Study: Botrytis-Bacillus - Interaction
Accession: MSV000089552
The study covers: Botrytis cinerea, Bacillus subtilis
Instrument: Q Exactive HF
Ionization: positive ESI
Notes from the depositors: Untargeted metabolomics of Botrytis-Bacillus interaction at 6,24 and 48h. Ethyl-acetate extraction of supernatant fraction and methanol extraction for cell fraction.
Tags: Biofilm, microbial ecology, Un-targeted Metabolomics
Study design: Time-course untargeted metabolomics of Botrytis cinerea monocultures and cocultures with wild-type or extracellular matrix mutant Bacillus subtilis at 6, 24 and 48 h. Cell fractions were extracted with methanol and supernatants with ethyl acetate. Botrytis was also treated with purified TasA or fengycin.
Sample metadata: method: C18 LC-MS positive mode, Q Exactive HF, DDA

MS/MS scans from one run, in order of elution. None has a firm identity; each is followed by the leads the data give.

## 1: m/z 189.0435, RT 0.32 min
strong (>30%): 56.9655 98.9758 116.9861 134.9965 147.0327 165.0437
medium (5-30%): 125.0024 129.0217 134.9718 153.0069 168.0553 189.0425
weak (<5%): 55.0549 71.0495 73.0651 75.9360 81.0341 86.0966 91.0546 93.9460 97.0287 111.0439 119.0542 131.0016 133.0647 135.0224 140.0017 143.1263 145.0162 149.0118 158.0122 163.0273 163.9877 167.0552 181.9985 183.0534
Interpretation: Probably not a sample metabolite as such: calcium adduct ion, CaC6H13O4+.

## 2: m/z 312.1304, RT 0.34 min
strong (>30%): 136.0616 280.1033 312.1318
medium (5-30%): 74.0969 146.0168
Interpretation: C12H18N5O5+; most likely C12H17N5O5 as [M+H]+. No structure assigned. Likely class: Purine nucleosides.
Fragment ions: 74.0969 C4H12N+ | 312.1318 C12H18N5O5+ (precursor)

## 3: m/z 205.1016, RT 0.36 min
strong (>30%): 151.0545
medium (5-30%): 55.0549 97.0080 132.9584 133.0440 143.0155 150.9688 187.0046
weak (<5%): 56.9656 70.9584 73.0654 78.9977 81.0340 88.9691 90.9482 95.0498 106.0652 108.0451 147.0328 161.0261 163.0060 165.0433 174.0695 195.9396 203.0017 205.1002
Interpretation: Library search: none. Ranked ion formulas (unconfirmed): C16H13+ (24% of fragment height). Small ions: 55.0549 C4H7+.
